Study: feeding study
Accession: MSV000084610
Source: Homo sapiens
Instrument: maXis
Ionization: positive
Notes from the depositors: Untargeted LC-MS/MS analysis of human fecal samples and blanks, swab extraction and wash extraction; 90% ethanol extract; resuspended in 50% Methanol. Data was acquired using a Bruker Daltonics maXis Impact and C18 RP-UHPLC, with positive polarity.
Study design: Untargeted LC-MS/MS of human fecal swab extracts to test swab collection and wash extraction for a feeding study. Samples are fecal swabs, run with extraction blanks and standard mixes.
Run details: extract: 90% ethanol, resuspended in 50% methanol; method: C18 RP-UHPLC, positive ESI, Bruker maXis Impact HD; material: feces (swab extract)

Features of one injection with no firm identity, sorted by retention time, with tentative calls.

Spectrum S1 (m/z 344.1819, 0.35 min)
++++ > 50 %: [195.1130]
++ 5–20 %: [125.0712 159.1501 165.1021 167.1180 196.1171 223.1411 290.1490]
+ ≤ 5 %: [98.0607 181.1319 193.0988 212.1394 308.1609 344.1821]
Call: Precursor loses 3 H2O to 290.1490. Tentative formulas, best first: C15H26N3O6+ (score 0.82, explains 86%). If right, neutral C15H25N3O6, [M+H]+. Under C15H26N3O6+: main product ions: 290.1490 C15H20N3O3+, 195.1130 C10H15N2O2+, 167.1180 C9H15N2O+, 165.1021 C9H13N2O+, 159.1501 C8H19N2O+, 125.0712 C6H9N2O+. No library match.

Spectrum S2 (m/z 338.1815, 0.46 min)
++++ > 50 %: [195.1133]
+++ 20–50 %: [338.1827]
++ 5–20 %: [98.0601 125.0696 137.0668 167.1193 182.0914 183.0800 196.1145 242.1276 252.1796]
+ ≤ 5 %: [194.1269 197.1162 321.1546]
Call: Best ion formula, uncertain: C15H24N5O4+. (p = 0.78).
Fragment ions: 98.0601: C5H8NO+; 167.1193: C9H15N2O+ loss of C6H9N3O3; 182.0914: C8H12N3O2+ loss of C7H12N2O2; 195.1133: C10H15N2O2+ loss of C5H9N3O2; 242.1276: C14H16N3O+ loss of CH8N2O3; 321.1546: C15H21N4O4+ loss of NH3; 338.1827: precursor

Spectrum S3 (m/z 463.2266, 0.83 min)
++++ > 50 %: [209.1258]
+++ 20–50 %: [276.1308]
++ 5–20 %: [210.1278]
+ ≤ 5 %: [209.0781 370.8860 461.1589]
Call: No confident formula. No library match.

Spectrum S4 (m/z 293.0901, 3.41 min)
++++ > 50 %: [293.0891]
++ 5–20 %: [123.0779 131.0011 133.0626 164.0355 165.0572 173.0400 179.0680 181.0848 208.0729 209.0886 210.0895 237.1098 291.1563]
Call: The ion is C15H14N2NaO3+. Another ion of the same compound would help confirm this.

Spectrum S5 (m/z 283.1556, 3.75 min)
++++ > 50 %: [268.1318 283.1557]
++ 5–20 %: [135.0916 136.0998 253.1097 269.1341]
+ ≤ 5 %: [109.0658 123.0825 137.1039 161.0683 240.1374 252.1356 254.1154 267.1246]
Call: Best ion formula, uncertain: C16H19N4O+. (p = 0.88).
Fragment ions: 135.0916: C8H11N2+ loss of C8H8N2O; 253.1097: C14H13N4O+ loss of C2H6; 283.1557: precursor

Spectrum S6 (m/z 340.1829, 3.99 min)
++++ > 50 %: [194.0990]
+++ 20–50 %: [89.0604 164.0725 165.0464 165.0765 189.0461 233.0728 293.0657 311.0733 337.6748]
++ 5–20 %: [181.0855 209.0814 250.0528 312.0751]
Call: Low-mass fragments fit 89.0604 C4H9O2+. No confident formula. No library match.

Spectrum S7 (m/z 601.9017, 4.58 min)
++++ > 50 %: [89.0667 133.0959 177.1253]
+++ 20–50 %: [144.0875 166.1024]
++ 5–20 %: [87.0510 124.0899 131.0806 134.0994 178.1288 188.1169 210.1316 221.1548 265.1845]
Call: Low-mass fragments fit 133.0959 C5H13N2O2+, 131.0806 C5H11N2O2+. No confident formula. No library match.

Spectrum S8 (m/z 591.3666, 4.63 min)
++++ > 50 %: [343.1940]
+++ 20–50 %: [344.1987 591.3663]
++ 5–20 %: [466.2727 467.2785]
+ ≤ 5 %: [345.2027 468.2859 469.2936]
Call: Tentative formulas, best first: C30H56O9P+ (score 0.14, explains 100%). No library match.

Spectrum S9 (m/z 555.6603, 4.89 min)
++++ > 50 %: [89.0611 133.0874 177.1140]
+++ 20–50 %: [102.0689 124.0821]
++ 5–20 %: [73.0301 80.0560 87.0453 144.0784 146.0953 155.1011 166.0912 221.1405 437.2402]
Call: Low-mass fragments fit 89.0611 C4H9O2+, 87.0453 C4H7O2+. No confident formula. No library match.

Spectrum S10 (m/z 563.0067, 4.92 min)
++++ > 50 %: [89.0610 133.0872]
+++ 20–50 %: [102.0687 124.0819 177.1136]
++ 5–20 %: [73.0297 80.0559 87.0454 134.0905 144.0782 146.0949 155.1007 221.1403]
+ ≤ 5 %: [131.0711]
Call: Low-mass fragments fit 89.0610 C4H9O2+, 87.0454 C4H7O2+, 73.0297 C3H5O2+. No confident formula. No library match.

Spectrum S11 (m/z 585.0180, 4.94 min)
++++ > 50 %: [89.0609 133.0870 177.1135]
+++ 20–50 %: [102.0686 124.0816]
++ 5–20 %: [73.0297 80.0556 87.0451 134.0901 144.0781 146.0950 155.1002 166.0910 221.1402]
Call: Low-mass fragments fit 89.0609 C4H9O2+, 87.0451 C4H7O2+, 73.0297 C3H5O2+. No confident formula. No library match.

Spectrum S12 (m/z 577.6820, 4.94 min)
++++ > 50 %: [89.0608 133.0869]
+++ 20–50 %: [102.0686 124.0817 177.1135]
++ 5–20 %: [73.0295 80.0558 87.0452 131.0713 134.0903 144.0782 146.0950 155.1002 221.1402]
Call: Low-mass fragments fit 89.0608 C4H9O2+, 87.0452 C4H7O2+, 73.0295 C3H5O2+. No confident formula. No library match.

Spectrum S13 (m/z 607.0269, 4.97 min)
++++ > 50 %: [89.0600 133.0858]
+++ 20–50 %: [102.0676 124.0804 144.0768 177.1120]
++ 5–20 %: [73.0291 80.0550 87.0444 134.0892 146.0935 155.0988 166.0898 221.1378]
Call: Low-mass fragments fit 89.0600 C4H9O2+, 87.0444 C4H7O2+, 73.0291 C3H5O2+. No confident formula. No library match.

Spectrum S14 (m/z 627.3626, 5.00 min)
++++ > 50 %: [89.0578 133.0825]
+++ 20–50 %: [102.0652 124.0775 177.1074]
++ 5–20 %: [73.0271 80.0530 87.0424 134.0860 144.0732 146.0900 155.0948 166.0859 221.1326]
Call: Low-mass fragments fit 102.0652 C3H8N3O+, 73.0271 C3H5O2+. No confident formula. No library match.

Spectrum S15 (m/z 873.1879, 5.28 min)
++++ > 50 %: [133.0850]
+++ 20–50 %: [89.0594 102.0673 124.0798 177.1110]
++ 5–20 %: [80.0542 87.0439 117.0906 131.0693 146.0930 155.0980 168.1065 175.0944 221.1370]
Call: Low-mass fragments fit 89.0594 C4H9O2+, 87.0439 C4H7O2+. No confident formula. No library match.

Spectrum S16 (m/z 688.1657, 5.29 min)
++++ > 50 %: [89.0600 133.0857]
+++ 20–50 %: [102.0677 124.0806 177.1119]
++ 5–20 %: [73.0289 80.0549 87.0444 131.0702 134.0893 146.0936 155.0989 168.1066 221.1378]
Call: Low-mass fragments fit 89.0600 C4H9O2+, 87.0444 C4H7O2+, 73.0289 C3H5O2+. No confident formula. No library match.

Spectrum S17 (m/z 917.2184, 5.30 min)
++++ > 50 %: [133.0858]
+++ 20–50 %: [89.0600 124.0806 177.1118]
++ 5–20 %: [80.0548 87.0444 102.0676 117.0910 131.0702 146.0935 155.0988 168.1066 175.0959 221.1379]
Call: Low-mass fragments fit 89.0600 C4H9O2+, 87.0444 C4H7O2+. No confident formula. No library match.

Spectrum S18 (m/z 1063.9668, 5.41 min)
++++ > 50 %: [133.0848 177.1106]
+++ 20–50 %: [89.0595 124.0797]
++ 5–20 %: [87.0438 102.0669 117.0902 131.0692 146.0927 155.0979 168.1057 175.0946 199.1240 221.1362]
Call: Low-mass fragments fit 89.0595 C4H9O2+, 87.0438 C4H7O2+. No confident formula. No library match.

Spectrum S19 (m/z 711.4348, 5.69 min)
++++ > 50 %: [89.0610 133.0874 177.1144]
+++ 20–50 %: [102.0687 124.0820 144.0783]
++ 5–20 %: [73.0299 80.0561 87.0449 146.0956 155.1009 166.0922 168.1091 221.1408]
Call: Low-mass fragments fit 89.0610 C4H9O2+, 87.0449 C4H7O2+. No confident formula. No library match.

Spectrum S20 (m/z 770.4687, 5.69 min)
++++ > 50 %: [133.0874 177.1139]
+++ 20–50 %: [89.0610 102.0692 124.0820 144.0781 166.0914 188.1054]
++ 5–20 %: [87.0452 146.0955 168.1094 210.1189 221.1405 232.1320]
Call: Low-mass fragments fit 89.0610 C4H9O2+, 87.0452 C4H7O2+. No confident formula. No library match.

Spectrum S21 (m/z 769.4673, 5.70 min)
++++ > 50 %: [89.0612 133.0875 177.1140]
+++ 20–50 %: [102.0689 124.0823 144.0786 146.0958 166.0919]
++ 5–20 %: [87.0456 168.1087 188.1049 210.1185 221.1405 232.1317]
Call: No confident formula. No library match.

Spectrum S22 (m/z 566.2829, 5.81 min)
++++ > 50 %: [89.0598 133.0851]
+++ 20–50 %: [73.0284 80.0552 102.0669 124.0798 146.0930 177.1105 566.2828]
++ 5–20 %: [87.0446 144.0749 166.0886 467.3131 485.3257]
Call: Low-mass fragments fit 89.0598 C4H9O2+, 87.0446 C4H7O2+, 73.0284 C3H5O2+. No confident formula. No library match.

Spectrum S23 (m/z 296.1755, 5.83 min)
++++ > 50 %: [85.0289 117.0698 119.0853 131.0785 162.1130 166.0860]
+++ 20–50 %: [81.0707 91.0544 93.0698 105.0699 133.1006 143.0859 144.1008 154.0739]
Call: Low-mass fragments fit 143.0859 C11H11+, 119.0853 C9H11+, 117.0698 C9H9+, 105.0699 C8H9+, 93.0698 C7H9+, 91.0544 C7H7+, 85.0289 C4H5O2+, 81.0707 C6H9+. No confident formula. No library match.

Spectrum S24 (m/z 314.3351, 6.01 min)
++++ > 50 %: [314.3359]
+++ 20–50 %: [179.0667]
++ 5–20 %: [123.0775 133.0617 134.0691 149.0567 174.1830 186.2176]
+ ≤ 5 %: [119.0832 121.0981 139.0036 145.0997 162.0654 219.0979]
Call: No confident formula. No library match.

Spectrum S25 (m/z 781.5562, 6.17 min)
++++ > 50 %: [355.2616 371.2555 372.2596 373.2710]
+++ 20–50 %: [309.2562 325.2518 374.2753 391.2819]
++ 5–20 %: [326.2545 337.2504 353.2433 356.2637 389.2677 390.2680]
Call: Best ion formula, uncertain: C48H77O8+. This scan alone may not settle the call. (p = 0.78).
Fragment ions: 309.2562: C23H33+; 325.2518: C23H33O+; 337.2504: C24H33O+; 355.2616: C24H35O2+; 371.2555: C24H35O3+; 373.2710: C24H37O3+; 389.2677: C24H37O4+; 391.2819: C24H39O4+

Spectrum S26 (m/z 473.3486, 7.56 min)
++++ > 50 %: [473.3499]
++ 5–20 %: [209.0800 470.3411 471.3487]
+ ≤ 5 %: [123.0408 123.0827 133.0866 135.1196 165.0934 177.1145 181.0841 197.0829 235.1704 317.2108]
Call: No confident formula. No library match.

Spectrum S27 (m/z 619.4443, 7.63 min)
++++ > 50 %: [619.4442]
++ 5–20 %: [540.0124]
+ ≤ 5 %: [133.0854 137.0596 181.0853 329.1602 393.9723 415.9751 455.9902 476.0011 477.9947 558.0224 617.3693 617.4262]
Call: No confident formula. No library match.

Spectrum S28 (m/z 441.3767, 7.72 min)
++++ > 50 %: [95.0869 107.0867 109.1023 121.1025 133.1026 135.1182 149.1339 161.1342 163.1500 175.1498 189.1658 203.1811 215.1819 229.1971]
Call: The ion is C30H49O2+. Likely class: Prenol lipids. (p = 1.00).
Fragment ions: 95.0869: C7H11+; 107.0867: C8H11+; 109.1023: C8H13+; 121.1025: C9H13+; 133.1026: C10H13+; 135.1182: C10H15+; 149.1339: C11H17+; 203.1811: C15H23+; 229.1971: C17H25+

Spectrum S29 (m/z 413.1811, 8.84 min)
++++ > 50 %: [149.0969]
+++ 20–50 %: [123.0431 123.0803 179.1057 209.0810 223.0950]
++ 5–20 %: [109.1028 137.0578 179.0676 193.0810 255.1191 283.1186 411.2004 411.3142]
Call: Tentative formulas, best first: C21H25N4O5+ (score 0.11, explains 78%). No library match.
